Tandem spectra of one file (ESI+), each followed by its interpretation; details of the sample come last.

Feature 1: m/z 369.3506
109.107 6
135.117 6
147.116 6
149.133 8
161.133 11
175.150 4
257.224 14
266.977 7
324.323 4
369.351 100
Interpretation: Composition C27H45+; not identified further. Retention 8.7 min.

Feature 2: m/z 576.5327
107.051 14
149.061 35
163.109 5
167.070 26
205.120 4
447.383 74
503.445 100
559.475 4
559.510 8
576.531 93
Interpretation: Ranked ion formulas (unconfirmed): C37H70NO3+ (score 0.85, explains 60%). Assuming C37H70NO3+: main product ions: 559.510 C37H67O3+, 503.445 C33H59O3+, 447.383 C29H51O3+, 167.070 C9H11O3+, 149.061 C9H9O2+. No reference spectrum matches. Retention 8.8 min.

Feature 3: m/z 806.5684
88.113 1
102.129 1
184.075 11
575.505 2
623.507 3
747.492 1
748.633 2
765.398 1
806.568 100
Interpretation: Ion C46H81NO8P+, likely [M+H]+ of C46H80NO8P; structure open. Likely class: Glycerophospholipids. Retention 9.0 min.
Peaks: m/z 88.113 C5H14N+; m/z 102.129 C6H16N+; m/z 184.075 C5H15NO4P+; m/z 575.505 C37H67O4+; m/z 747.492 C43H72O8P+ loss of C3H9N; m/z 806.568 C46H81NO8P+ precursor

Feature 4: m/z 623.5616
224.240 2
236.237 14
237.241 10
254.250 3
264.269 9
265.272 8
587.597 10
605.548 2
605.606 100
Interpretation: Composition C39H75O5+; not identified further. Some main peaks are unassigned, so the spectrum may be mixed. Retention 8.6 min.

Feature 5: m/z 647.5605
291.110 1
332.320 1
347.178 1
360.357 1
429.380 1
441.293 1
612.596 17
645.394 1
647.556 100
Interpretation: Ion formula probably C39H76NaO5+. Retention 8.9 min.

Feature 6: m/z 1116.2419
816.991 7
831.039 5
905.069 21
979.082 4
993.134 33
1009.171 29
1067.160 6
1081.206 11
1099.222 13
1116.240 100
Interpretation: Mass differences fit NH3 to 1099.222, H2O + NH3 to 1081.206. No confident formula. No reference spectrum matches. Retention 8.9 min.

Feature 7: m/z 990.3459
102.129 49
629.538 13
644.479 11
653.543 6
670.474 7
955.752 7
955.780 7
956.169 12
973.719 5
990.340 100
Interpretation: Small ions: 102.129 C6H16N+. No confident formula. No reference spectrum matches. Retention 9.4 min.

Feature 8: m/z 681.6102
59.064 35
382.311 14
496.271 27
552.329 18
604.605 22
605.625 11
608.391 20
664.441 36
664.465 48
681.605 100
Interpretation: Ion formula probably C41H81N2O5+. Another ion of the same compound would help confirm this. Retention 8.5 min.

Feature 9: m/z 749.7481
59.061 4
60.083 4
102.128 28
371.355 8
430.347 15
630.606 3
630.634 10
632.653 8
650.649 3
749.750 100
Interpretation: Small ions: 102.128 C6H16N+, 59.061 C2H7N2+. No confident formula. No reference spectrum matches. Retention 8.5 min.

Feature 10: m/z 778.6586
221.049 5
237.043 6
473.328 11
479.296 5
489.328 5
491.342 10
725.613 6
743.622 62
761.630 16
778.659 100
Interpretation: Mass differences fit NH3 to 761.630, H2O + NH3 to 743.622. No confident formula. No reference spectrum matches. Retention 8.8 min.

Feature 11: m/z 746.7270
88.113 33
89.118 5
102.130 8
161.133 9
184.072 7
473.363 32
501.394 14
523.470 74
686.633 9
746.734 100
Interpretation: Small ions: 161.133 C12H17+, 88.113 C5H14N+. No confident formula. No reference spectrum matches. Retention 9.2 min.

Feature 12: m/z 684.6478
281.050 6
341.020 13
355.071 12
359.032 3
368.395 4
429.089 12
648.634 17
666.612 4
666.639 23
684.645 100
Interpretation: Mass differences fit H2O to 666.639. No confident formula. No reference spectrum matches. Retention 8.4 min.

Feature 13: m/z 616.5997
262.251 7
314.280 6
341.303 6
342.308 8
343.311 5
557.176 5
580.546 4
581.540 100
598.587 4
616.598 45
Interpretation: Ion formula probably C41H78NO2+. A better scan would help confirm this. Some main peaks are unassigned, so the spectrum may be mixed. Retention 8.4 min.

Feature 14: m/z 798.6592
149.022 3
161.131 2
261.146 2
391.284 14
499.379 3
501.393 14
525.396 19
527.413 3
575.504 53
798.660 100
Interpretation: Ion formula probably C50H88NO6+. Retention 9.4 min.
Peaks: m/z 391.284 C24H39O4+; m/z 499.379 C32H51O4+; m/z 501.393 C32H53O4+; m/z 525.396 C34H53O4+; m/z 527.413 C34H55O4+; m/z 575.504 C37H67O4+; m/z 798.660 C50H88NO6+ precursor

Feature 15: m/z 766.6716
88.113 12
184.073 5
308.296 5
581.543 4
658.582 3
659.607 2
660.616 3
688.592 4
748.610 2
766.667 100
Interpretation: Small ions: 88.113 C5H14N+. No confident formula. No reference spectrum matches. Retention 8.7 min.

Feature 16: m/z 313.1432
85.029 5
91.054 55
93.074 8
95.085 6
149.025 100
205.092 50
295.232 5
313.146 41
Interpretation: Composition C19H21O4+; not identified further. A better scan would help confirm this. Retention 8.8 min.

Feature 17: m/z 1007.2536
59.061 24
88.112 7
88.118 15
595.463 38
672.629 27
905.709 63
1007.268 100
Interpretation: Small ions: 88.112 C5H14N+, 59.061 C2H7N2+. No confident formula. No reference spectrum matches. Retention 9.0 min.

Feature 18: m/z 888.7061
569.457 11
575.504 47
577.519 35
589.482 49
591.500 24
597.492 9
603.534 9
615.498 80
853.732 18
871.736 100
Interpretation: Composition C57H94NO6+; not identified further. Likely class: Glycerolipids. Retention 9.5 min.
Peaks: m/z 569.457 C37H61O4+; m/z 575.504 C37H67O4+; m/z 577.519 C37H69O4+; m/z 589.482 C37H65O5+; m/z 591.500 C37H67O5+; m/z 603.534 C39H71O4+; m/z 615.498 C39H67O5+

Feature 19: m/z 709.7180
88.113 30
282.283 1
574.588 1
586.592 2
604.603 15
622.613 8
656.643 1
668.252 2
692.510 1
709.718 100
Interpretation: Small ions: 88.113 C5H14N+. Ranked ion formulas (unconfirmed): C45H93N2O3+ (score 0.28, explains 36%). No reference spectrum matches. Retention 8.5 min.

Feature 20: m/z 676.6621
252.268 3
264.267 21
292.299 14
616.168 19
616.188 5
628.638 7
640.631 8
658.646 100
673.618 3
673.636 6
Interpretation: Ion formula probably C44H86NO3+. A better scan would help confirm this. Retention 9.0 min.

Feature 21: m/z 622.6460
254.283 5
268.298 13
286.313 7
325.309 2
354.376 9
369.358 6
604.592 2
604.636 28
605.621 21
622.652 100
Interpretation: Mass differences fit NH3 to 605.621, H2O to 604.636. No confident formula. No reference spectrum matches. Retention 9.2 min.

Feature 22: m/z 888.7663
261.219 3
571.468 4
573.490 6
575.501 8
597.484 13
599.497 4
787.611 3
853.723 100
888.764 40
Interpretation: Composition C55H102NO7+; not identified further. A better scan would help confirm this. Retention 9.0 min.

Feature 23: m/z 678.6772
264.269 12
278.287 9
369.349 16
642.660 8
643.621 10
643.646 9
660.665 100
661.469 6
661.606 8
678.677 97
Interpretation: Mass differences fit H2O to 660.665. Ranked ion formulas (unconfirmed): C44H88NO3+ (score 0.69, explains 31%). Top candidate: [M+H]+ of C44H87NO3. Assuming C44H88NO3+: fragments: 660.665 C44H86NO2+, 264.269 C18H34N+. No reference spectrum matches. Retention 9.2 min.

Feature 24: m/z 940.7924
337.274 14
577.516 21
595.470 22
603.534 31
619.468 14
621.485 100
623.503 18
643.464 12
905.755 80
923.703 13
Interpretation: Ion formula probably C59H106NO7+. A better scan would help confirm this. Retention 9.6 min.
Peaks: m/z 337.274 C21H37O3+; m/z 595.470 C39H63O4+; m/z 603.534 C39H71O4+; m/z 623.503 C41H67O4+; m/z 905.755 C59H101O6+ loss of H2O + NH3

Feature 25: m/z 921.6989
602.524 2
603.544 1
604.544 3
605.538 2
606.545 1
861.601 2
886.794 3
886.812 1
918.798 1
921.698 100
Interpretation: Ion formula probably C59H94NaO6+. Another ion of the same compound would help confirm this. Retention 9.8 min.

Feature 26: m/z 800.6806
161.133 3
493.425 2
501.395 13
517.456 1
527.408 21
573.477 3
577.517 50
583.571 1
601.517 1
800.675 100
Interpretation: Ion formula probably C50H90NO6+. Retention 9.7 min.
Peaks: m/z 161.133 C12H17+; m/z 493.425 C31H57O4+; m/z 501.395 C32H53O4+; m/z 527.408 C34H55O4+; m/z 577.517 C37H69O4+; m/z 800.675 C50H90NO6+ precursor

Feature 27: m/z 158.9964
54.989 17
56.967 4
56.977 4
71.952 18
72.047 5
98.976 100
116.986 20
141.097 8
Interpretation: Likely inorganic or metal-containing ion. Retention 8.9 min.

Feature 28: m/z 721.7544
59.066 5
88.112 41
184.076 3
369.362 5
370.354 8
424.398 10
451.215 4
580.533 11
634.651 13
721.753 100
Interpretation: Small ions: 88.112 C5H14N+. Ranked ion formulas (unconfirmed): C47H97N2O2+ (score 0.32, explains 52%). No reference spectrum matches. Retention 9.0 min.

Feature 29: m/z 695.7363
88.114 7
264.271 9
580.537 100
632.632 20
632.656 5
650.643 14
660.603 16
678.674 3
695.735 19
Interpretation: Likely inorganic or metal-containing ion. Retention 9.0 min.

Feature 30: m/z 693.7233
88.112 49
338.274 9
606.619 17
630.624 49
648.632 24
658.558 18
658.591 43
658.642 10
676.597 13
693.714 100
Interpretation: Likely inorganic or metal-containing ion. A better scan would help confirm this. Retention 8.6 min.

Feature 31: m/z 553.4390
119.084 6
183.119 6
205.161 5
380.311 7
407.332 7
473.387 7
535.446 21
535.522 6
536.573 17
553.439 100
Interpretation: Ion formula probably C40H57O+. Retention 8.9 min.

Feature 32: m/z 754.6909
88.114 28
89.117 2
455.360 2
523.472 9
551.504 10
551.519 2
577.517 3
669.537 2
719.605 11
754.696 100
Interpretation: Composition C46H92NO6+; not identified further. A better scan would help confirm this. Retention 9.2 min.

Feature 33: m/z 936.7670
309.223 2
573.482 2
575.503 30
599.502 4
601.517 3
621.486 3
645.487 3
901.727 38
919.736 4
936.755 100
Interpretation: Ion formula probably C59H102NO7+. Retention 9.1 min.
Peaks: m/z 309.223 C22H29O+; m/z 575.503 C37H67O4+; m/z 599.502 C39H67O4+; m/z 601.517 C39H69O4+; m/z 621.486 C41H65O4+; m/z 901.727 C59H97O6+ loss of H2O + NH3; m/z 919.736 C59H99O7+ loss of NH3

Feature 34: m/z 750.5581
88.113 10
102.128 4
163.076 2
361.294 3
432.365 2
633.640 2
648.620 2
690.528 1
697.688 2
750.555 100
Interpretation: Small ions: 102.128 C6H16N+, 88.113 C5H14N+. No confident formula. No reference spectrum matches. Retention 8.7 min.

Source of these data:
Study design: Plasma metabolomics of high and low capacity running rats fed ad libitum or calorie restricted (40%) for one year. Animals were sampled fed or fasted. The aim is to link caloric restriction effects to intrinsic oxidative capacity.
Run type: pooled QC
Method: reversed phase LC-QTOF
Study: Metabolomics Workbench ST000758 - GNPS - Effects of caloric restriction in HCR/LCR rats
